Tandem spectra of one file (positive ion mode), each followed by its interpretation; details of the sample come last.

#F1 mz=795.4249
102.0572: 3, 197.1286: 9 "C10H17N2O2+", 203.1032: 7 "C8H15N2O4+", 212.1046: 2, 213.0875: 5 "C9H13N2O4+", 215.1403: 3, 225.1236: 9 "C11H17N2O3+", 229.1539: 6, 230.1134: 100 "C9H16N3O4+", 231.1171: 11
243.1322: 4, 244.1296: 6 "C10H18N3O4+", 245.1108: 3, 326.1680: 4, 329.1812: 8 "C13H29O9+", 354.1655: 42, 355.1671: 6, 363.1228: 3, 411.1886: 3, 439.2529: 27 "C16H35N6O8+"
440.2632: 6, 459.1860: 4, 467.2487: 37, 468.2537: 11, 538.3267: 4, 566.3160: 12, 567.3228: 3, 711.2850: 2
Result: Likely formula C36H58N8O12 ([M+H]+, ion C36H59N8O12+). RT = 349 s.
Ranked candidates for C36H58N8O12 [M+H]+: CCC(C)C(NC(=O)C(CCC(=O)O)NC(=O)C(CC(C)C)NC(=O)C1CCC(=O)N1)C(=O)NC(C(=O)N1CCCC1C(=O)NC(CC(N)=O)C(=O)O)C(C)C (in silico) (0.08) | CCC(C)C(NC(=O)C1CCC(=O)N1)C(=O)NC(CCC(=O)O)C(=O)NC(C(=O)NC(C(=O)N1CCCC1C(=O)NC(CC(N)=O)C(=O)O)C(C)C)C(C)CC (in silico) (0.03) | none of these (0.89)

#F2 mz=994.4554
233.1301: 31 "C13H17N2O2+", 244.0950: 8 "C10H10N7O+", 248.0869: 8, 261.1230: 73, 262.1242: 9, 279.1324: 14 "C10H15N8O2+", 331.1261: 7, 359.1192: 18, 376.1872: 100, 377.1893: 17
383.2272: 7, 478.1877: 13, 489.1606: 11, 489.2671: 17, 504.2484: 7, 506.1930: 29, 507.1957: 12, 522.2607: 8, 574.2559: 7, 591.2760: 25
592.2872: 13, 601.2637: 10, 602.2576: 9, 619.2675: 74, 620.2727: 25, 879.3815: 16 "C43H55N6O14+", 880.3984: 11, 994.4470: 12 "precursor"
Result: Best ion formula, uncertain: C47H64N9O15+. RT = 403 s

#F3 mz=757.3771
120.0811: 4, 126.0934: 4, 173.0913: 4, 183.0762: 4, 183.1526: 5, 199.1061: 19 "C7H13N5O2+•", 200.1107: 7, 217.1353: 6 "C13H17N2O+", 227.1025: 57, 229.1183: 20 "C10H17N2O4+"
229.1522: 15, 230.1136: 7 "C9H16N3O4+", 230.1570: 4, 244.1286: 10 "C8H16N6O3+•", 245.1164: 8 "C11H13N6O+", 247.1311: 10 "C11H15N6O+", 267.1362: 43, 268.1397: 10, 282.1756: 4, 284.1270: 9
326.1712: 5 "C15H24N3O5+", 344.1810: 100, 345.1839: 27, 346.1846: 4, 397.2090: 4, 414.2036: 6 "C22H28N3O5+", 468.2518: 4 "C26H34N3O5+", 755.3087: 4
Result: Best ion formula, uncertain: C37H53N6O11+. RT = 408 s

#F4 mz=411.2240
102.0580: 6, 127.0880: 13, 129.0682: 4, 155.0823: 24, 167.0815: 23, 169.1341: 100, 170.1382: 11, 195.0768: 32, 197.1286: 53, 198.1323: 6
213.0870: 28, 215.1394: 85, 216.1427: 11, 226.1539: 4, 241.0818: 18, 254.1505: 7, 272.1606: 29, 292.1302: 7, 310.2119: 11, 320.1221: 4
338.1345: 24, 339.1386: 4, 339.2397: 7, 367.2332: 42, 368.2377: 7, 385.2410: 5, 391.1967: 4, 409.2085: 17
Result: Fragments with one fitting formula: 169.1341 C9H17N2O+, 155.0823 C7H11N2O2+. Formula: undetermined. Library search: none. RT = 330 s

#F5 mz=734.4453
147.0796: 9, 154.1238: 49 "C9H16NO+", 155.1254: 4, 169.1317: 4, 182.1191: 33 "C10H16NO2+", 183.1210: 6, 197.1235: 5, 203.1032: 4, 211.1411: 6 "C6H19N4O4+", 212.1072: 5 "C14H14NO+"
215.1436: 4 "C15H19O+", 227.1032: 5 "C10H15N2O4+", 229.1546: 12 "C11H21N2O3+", 230.1105: 4, 244.1290: 100, 245.1154: 5 "C11H13N6O+", 245.1335: 8, 263.1393: 4, 267.2061: 15 "C13H25N5O+•", 268.1741: 4
295.2005: 56, 296.2035: 10, 314.1534: 4, 344.1904: 4, 392.2564: 4, 440.2494: 13, 463.3270: 9, 491.3202: 16 "C21H43N6O7+"
Result: Likely formula C36H59N7O9 ([M+H]+, ion C36H60N7O9+). RT = 398 s

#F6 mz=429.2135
116.0727: 3, 118.0655: 5 "C8H8N+", 120.0802: 2, 130.0693: 2, 132.0797: 3, 136.0745: 2, 144.0832: 6, 146.0622: 17, 147.0640: 2, 158.0856: 2
159.0929: 12 "C10H11N2+", 160.0948: 2, 169.1330: 2, 170.0614: 3, 171.0953: 2, 177.1044: 2, 188.0719: 100 "C11H10NO2+", 189.0771: 9, 195.0736: 2, 197.1282: 15 "C10H17N2O2+"
198.1290: 2, 205.0979: 9 "C11H13N2O2+", 213.1443: 2, 221.0929: 2, 227.1451: 2, 229.1553: 2, 265.1582: 2, 270.1310: 2
Result: Likely formula C22H28N4O5 ([M+H]+, ion C22H29N4O5+). RT = 359 s

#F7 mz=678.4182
112.1147: 6, 116.0730: 1, 147.0775: 8 "C5H11N2O3+", 169.1347: 11 "C9H17N2O+", 183.1499: 2, 197.1278: 7, 211.1453: 3, 211.1807: 27 "C12H23N2O+", 212.1832: 4, 213.1229: 2
217.1334: 2, 226.1185: 1, 227.1023: 5, 229.1544: 5, 230.1142: 4 "C9H16N3O4+", 239.1753: 57 "C13H23N2O2+", 240.1780: 7, 244.1291: 100 "C10H18N3O4+", 245.1322: 14, 246.1339: 2
336.2272: 21, 337.2303: 5, 343.1964: 1, 407.3027: 3, 435.2953: 8, 436.2964: 2, 440.2494: 12 "C15H34N7O8+", 441.2558: 3
Result: Best ion formula, uncertain: C33H56N7O8+. RT = 301 s

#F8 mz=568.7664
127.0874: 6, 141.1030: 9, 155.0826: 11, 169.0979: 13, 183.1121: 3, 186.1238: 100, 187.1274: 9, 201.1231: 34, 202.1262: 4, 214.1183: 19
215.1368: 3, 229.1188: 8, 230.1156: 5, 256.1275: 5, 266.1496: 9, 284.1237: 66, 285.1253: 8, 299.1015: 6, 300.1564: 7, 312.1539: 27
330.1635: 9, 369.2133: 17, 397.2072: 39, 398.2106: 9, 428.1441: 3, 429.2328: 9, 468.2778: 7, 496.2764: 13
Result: Fragments with one fitting formula: 169.0979 C8H13N2O2+, 141.1030 C7H13N2O+, 127.0874 C6H11N2O+. Formula: undetermined. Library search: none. RT = 399 s

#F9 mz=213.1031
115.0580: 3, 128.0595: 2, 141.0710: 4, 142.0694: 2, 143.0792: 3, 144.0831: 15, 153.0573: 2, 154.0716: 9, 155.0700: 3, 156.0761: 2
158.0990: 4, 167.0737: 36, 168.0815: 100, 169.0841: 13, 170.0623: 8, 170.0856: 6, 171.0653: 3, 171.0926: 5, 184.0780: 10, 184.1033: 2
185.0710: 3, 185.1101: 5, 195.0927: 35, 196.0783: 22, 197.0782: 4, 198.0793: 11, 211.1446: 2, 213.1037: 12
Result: Mass differences fit NH3 to 196.0783, H2O to 195.0927, CH3NO to 168.0815. Formula candidates: C8H18N2NaOS+, score 0.10. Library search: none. RT = 360 s

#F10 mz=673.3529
183.1555: 1, 201.1206: 1, 229.1543: 3, 230.1126: 1, 244.1279: 3 "C8H19N3NaO4+", 245.1133: 4, 266.1105: 2 "C7H16N5O6+", 267.1288: 1, 334.1716: 2, 402.2349: 6
403.2411: 1, 417.2117: 2, 430.2291: 2, 445.1948: 1, 448.2437: 3, 449.2440: 1 "C25H34N2NaO4+", 462.2303: 7 "C28H32NO5+", 463.2321: 2, 527.2757: 1, 545.2938: 26
546.2972: 5, 547.2985: 2, 628.3345: 11 "C30H47N5NaO8+ (CH3NO lost)", 629.3354: 4, 630.3151: 1 "C29H45N5NaO9+ (C2H5N lost)", 656.3246: 7, 657.3386: 3 "C31H48N5NaO9+•", 673.3536: 100 "precursor"
Result: Likely formula C31H50N6O9 ([M+Na]+, ion C31H50N6NaO9+). RT = 411 s

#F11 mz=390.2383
105.0713: 3, 117.0730: 3, 118.0897: 3, 120.0813: 18 "C8H10N+", 130.0660: 4 "C9H8N+", 131.0724: 3, 132.0820: 36 "C9H10N+", 133.0859: 6, 143.0841: 3, 146.0974: 1
170.0607: 2, 172.1165: 9, 174.1266: 6, 178.0864: 1, 188.1438: 100 "C13H18N+", 189.1481: 9, 190.1485: 2, 217.1727: 4, 231.1489: 23 "C14H19N2O+", 232.1542: 2
245.1638: 13, 246.1637: 2, 273.1582: 4, 277.1544: 32 "C15H21N2O3+", 278.1568: 5, 291.1632: 3, 319.1860: 3, 347.1766: 2
Result: Best ion formula, uncertain: C21H32N3O4+. RT = 396 s

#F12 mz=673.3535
116.0754: 6, 147.0782: 7 "C8H12NaO+", 159.0928: 5 "C10H11N2+", 171.0786: 7 "C10H12NaO+", 183.1531: 5, 187.1095: 6 "C11H16NaO+", 215.1399: 6 "C10H19N2O3+", 225.1181: 5, 227.1007: 5 "C8H16N2NaO4+", 229.1532: 19 "C9H22N2NaO3+"
231.0921: 5 "C16H11N2+", 244.1267: 10, 245.1168: 19, 263.1430: 5 "C19H19O+", 282.1496: 5 "C18H20NO2+", 284.1248: 8 "C12H18N3O5+", 341.1524: 5, 343.1642: 5, 397.2039: 6, 402.2349: 6
448.2405: 7, 462.2276: 15, 545.2949: 17, 546.2977: 16, 628.3385: 14, 629.3266: 5 "C29H46N6NaO8+ (C2H4O lost)", 656.3267: 11 "C31H47N5NaO9+ (NH3 lost)", 673.3527: 100 "precursor"
Result: Likely formula C31H50N6O9 ([M+Na]+, ion C31H50N6NaO9+). A better scan would help confirm this. RT = 407 s

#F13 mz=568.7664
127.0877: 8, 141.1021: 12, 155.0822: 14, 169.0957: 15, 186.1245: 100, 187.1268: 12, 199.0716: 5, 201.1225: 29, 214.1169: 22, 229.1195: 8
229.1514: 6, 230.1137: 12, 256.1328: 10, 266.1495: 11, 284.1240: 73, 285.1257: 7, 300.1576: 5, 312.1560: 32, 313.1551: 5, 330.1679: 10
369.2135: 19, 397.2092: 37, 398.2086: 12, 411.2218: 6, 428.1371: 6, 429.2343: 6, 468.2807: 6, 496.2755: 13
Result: Fragments with one fitting formula: 155.0822 C7H11N2O2+, 127.0877 C6H11N2O+. Formula: undetermined. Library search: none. RT = 396 s

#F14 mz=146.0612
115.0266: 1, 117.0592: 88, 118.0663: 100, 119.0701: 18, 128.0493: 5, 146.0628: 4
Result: Mass differences fit CO to 118.0663. Fragments with one fitting formula: 118.0663 C8H8N+. Formula: undetermined. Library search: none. RT = 341 s

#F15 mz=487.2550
116.0718: 2, 120.0826: 18, 121.0870: 1, 126.0929: 1, 130.0662: 2, 136.0785: 2, 181.0976: 3, 183.1499: 6 "C10H19N2O+", 186.0947: 3, 188.1435: 5 "C13H18N+"
197.1274: 2, 213.0509: 3, 215.1350: 1, 216.1382: 2, 227.1750: 4, 229.1548: 100 "C11H21N2O3+", 230.0780: 2, 230.1037: 2, 230.1577: 11, 231.1119: 19
232.1151: 3, 233.1665: 6 "C14H21N2O+", 259.1094: 2, 261.1599: 14 "C15H21N2O2+", 262.1606: 1, 263.1415: 1, 341.1088: 4, 356.1536: 2
Result: Likely formula C25H34N4O6 ([M+H]+, ion C25H35N4O6+). RT = 354 s.
Ranked candidates for C25H34N4O6 [M+H]+: CC(C)CC(NC(=O)C1CCCN1C(=O)C(Cc1ccccc1)NC(=O)C1CCC(=O)N1)C(=O)O (in silico) (0.08) | CCC(C)C(NC(=O)C1CCCN1C(=O)C(Cc1ccccc1)NC(=O)C1CCC(=O)N1)C(=O)O (in silico) (0.08) | none of these (0.84)

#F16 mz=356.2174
98.0995: 14, 112.1122: 4, 126.0895: 1, 129.0665: 20 "C5H9N2O2+", 130.0665: 2, 132.1010: 7, 133.1094: 3, 141.0693: 1, 152.1094: 1, 154.1594: 100 "C10H20N+"
155.0790: 1, 155.1192: 2, 155.1635: 11, 169.1357: 4, 197.1285: 62 "C10H17N2O2+", 197.1654: 41 "C11H21N2O+", 198.1322: 8, 198.1687: 3, 199.0899: 4, 211.1810: 33 "C12H23N2O+"
212.1839: 5, 227.0800: 2, 229.1549: 1, 239.1764: 6 "C13H23N2O2+", 243.1700: 77 "C12H23N2O3+", 244.1720: 10, 245.1785: 3, 257.1943: 1
Result: Best ion formula, uncertain: C17H30N3O5+. RT = 334 s

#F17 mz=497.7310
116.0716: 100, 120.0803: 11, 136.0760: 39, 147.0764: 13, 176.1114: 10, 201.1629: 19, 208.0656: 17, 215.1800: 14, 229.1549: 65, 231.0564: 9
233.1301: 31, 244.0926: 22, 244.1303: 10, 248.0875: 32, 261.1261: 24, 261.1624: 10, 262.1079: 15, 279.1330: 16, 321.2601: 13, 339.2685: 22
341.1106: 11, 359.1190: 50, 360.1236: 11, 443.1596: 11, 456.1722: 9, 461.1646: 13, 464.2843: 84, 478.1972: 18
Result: Fragments with one fitting formula: 147.0764 C5H11N2O3+, 116.0716 C5H10NO2+. Formula: undetermined. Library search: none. RT = 369 s

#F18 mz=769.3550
120.0841: 6, 155.0853: 3 "C12H11+", 167.0864: 3 "C13H11+", 171.0755: 3, 183.1516: 5, 195.0784: 3 "C12H12NaO+", 197.1302: 3, 199.1079: 3 "C9H15N2O3+", 211.1436: 3, 212.1059: 9 "C12H15NNaO+"
213.1146: 3 "C12H13N4+", 215.1408: 5, 223.1123: 3 "C16H15O+", 229.1548: 33 "C11H21N2O3+", 230.1148: 6 "C9H16N3O4+", 230.1596: 3, 244.1278: 6 "C8H19N3NaO4+", 245.1206: 4, 309.1537: 3, 398.1809: 3
440.2515: 5, 509.2388: 3, 534.2246: 7, 535.2198: 3, 626.2979: 7, 672.2952: 11 "C37H42N3O9+ (C2H8N3Na lost)", 673.3054: 3, 769.3541: 100 "precursor"
Result: Best ion formula, uncertain: C39H50N6NaO9+. Another ion of the same compound would help confirm this. RT = 359 s

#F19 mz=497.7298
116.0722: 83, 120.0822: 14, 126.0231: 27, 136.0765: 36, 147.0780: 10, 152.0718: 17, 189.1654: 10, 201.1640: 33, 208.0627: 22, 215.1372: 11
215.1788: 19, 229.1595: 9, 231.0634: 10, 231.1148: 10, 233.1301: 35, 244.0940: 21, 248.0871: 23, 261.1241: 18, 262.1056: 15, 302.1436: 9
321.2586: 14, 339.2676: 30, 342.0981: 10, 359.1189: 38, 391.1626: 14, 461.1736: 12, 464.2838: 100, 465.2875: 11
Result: Fragments with one fitting formula: 152.0718 C8H10NO2+, 136.0765 C8H10NO+. Commonly read as 136.0765 (tyrosine immonium), though other structures fit. Formula: undetermined. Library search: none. RT = 403 s

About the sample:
MS platform: maXis
Method: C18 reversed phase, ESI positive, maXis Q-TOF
Medium: BHI liquid medium
Run type: medium control
Dataset: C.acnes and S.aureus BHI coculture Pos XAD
